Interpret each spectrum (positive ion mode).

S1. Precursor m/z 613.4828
95.0861: 40 = C7H11+; 131.0857: 37 = C10H11+; 133.1001: 74 = C10H13+; 147.1165: 53 = C11H15+; 149.1330: 65 = C11H17+; 161.1310: 41; 173.1327: 45 = C13H17+; 259.2061: 52 = C18H27O+; 261.2213: 49 = C18H29O+; 333.2404: 61 = C21H33O3+; 335.2579: 130 = C21H35O3+; 337.2740: 74 = C21H37O3+; 595.4710: 112 = C39H63O4+; 613.4822: 999 = C39H65O5+ precursor
Result: Likely formula C39H64O5 ([M+H]+, ion C39H65O5+). Retention 638 s.

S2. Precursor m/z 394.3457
134.0965: 285 = C9H12N+; 135.1013: 90; 322.2520: 112 = C23H32N+; 323.2627: 43 = C23H33N+•; 392.3114: 73; 394.3451: 999 = C28H44N+ precursor
Result: [M+H]+ of C28H43N; best candidate, uncertain: DODPA, CC(C)(C)CC(C)(C)c1ccc(Nc2ccc(C(C)(C)CC(C)(C)C)cc2)cc1. Retention 657 s.
Possible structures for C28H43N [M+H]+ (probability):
- DODPA, CC(C)(C)CC(C)(C)c1ccc(Nc2ccc(C(C)(C)CC(C)(C)C)cc2)cc1, p=70%
- CCCCCC(C)(C)c1ccc(Nc2ccc(C(C)(C)CCCCC)cc2)cc1, p=12%
- CCC(C)(C)C(C)(C)c1ccc(Nc2ccc(C(C)(C)C(C)(C)CC)cc2)cc1, p=4%
- not listed, p=14%

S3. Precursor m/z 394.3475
106.0644: 7; 133.0878: 6; 134.0969: 180 = C9H12N+; 135.0999: 25; 149.0252: 5; 170.1062: 6; 251.1704: 8; 252.1734: 5; 282.2203: 8 = C20H28N+ (*c1ccc(Nc2ccc(C(C)(C)CC(C)(C)C)cc2)cc1); 322.2525: 56 = C23H32N+ (*C(C)(C)c1ccc(Nc2ccc(C(C)(C)CC(C)(C)C)cc2)cc1); 323.2593: 46 = C23H33N+•; 324.2655: 8; 355.2497: 6; 394.3476: 999 = C28H44N+ precursor
Result: Likely DODPA, CC(C)(C)CC(C)(C)c1ccc(Nc2ccc(C(C)(C)CC(C)(C)C)cc2)cc1 (C28H43N, [M+H]+). Retention 660 s.
Possible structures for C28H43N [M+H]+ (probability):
- DODPA, CC(C)(C)CC(C)(C)c1ccc(Nc2ccc(C(C)(C)CC(C)(C)C)cc2)cc1, p=70%
- CCCCCC(C)(C)c1ccc(Nc2ccc(C(C)(C)CCCCC)cc2)cc1, p=12%
- CCC(C)(C)C(C)(C)c1ccc(Nc2ccc(C(C)(C)C(C)(C)CC)cc2)cc1, p=4%
- not listed, p=14%

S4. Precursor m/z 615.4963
109.1009: 86 = C8H13+; 119.0864: 79 = C9H11+; 121.0993: 77; 173.1294: 101; 175.1474: 93 = C13H19+; 187.1478: 96 = C14H19+; 189.1619: 82; 243.2050: 91; 262.2245: 98; 335.2581: 148 = C21H35O3+; 337.2740: 166 = C21H37O3+; 597.4885: 117 = C39H65O4+; 598.4839: 87; 615.4993: 999 = C39H67O5+ precursor
Result: Ion formula probably C39H67O5+. Retention 666 s.

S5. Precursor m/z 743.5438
261.2238: 105; 262.2561: 141; 285.2419: 389 = C17H33O3+; 286.2448: 130; 335.2583: 317 = C21H35O3+; 336.2607: 156; 469.2760: 317 = C23H42NaO8+; 491.2985: 481; 492.3021: 177; 519.2921: 105 = C27H44NaO8+; 545.4582: 149 = C35H61O4+; 563.4691: 199 = C35H63O5+; 564.4718: 144; 743.5419: 999 = C43H76NaO8+ precursor
Result: Ion formula probably C43H76NaO8+. This ion alone may not settle the call. Retention 668 s.

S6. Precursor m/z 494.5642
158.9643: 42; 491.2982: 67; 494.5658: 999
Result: Ion formula probably C34H72N+. Retention 717 s.

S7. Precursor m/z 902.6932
121.0644: 40; 133.0898: 66; 177.1069: 42; 209.1195: 38; 233.1882: 186; 277.2144: 119 = C18H29O2+; 278.2130: 59 = C17H28NO2+; 283.2629: 999 = C18H35O2+; 284.2671: 176; 285.2664: 49; 775.5186: 116; 900.5782: 54; 902.6877: 337 = C50H96NO12+ precursor
Result: Tentatively CCCCCCCCCCCCCCCC(=O)OCCOCCOCCOCCOCCOCCOCCOCCOCCOCCOc1ccc(CCCCCCCC)cc1 or a related isomer (C50H92O12, [M+NH4]+). Retention 720 s.
Possible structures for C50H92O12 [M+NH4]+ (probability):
- CCCCCCCCCCCCCCCC(=O)OCCOCCOCCOCCOCCOCCOCCOCCOCCOCCOc1ccc(CCCCCCCC)cc1, p=67%
- not listed, p=33%

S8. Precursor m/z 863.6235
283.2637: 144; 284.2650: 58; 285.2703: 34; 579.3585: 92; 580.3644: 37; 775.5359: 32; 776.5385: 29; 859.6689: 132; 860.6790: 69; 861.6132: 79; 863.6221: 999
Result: Composition C48H88NaO11+; not identified further. This ion alone may not settle the call. Retention 724 s.

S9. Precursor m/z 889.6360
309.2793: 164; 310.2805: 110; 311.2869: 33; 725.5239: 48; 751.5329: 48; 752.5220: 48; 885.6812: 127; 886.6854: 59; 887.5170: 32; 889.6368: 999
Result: Ion formula probably C50H90NaO11+. This ion alone may not settle the call. Retention 727 s.

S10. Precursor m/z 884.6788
147.0780: 66; 163.1111: 45 = C11H15O+; 165.0935: 90; 166.0890: 53; 233.1892: 113 = C16H25O+; 277.2129: 164; 278.2207: 45; 309.2788: 999 = C20H37O2+; 310.2822: 381; 311.2891: 76; 335.2891: 48; 751.5336: 78; 752.5462: 55; 884.6768: 510 = C50H94NO11+ precursor
Result: Likely formula C50H90O11 ([M+NH4]+, ion C50H94NO11+). Retention 727 s.
Possible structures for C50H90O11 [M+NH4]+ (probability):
- CCCCCCCCC=CCCCCCCCC(=O)OCCOCCOCCOCCOCCOCCOCCOCCOCCOc1ccc(CCCCCCCC)cc1 (in silico), p=20%
- not listed, p=80%

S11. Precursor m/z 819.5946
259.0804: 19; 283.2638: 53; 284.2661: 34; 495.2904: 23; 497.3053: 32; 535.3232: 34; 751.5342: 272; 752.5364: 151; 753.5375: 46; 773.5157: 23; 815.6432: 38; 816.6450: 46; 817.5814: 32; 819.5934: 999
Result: Composition C46H84NaO10+; not identified further. This ion alone may not settle the call. Retention 731 s.

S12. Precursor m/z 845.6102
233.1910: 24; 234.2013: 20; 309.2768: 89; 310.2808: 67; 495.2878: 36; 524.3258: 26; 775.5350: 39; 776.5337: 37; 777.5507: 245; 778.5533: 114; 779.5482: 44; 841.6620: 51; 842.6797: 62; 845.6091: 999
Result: Ion formula probably C48H86NaO10+. This ion alone may not settle the call. Retention 731 s.

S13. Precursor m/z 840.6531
107.0848: 42 = C8H11+; 113.0594: 49 = C6H9O2+; 121.0655: 59 = C8H9O+; 165.0864: 49; 177.1660: 54; 233.1904: 135 = C16H25O+; 259.2049: 35; 277.2157: 88 = C18H29O2+; 309.2783: 999 = C20H37O2+; 310.2833: 286; 353.3058: 41 = C22H41O3+; 775.5398: 118; 777.5416: 169; 840.6529: 446 = C48H90NO10+ precursor
Result: Likely formula C48H86O10 ([M+NH4]+, ion C48H90NO10+). Retention 731 s.
Possible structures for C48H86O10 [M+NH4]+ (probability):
- CCCCCCCCC=CCCCCCCCC(=O)OCCOCCOCCOCCOCCOCCOCCOCCOc1ccc(CCCCCCCC)cc1 (in silico), p=22%
- not listed, p=78%

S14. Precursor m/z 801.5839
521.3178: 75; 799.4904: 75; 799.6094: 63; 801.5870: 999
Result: Ion formula probably C46H82NaO9+. This ion alone may not settle the call. Retention 737 s.

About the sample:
Source: Cyanobacteria
Mass spectrometer: maXis
Title: Cyanobacteria Plate 32 33 34
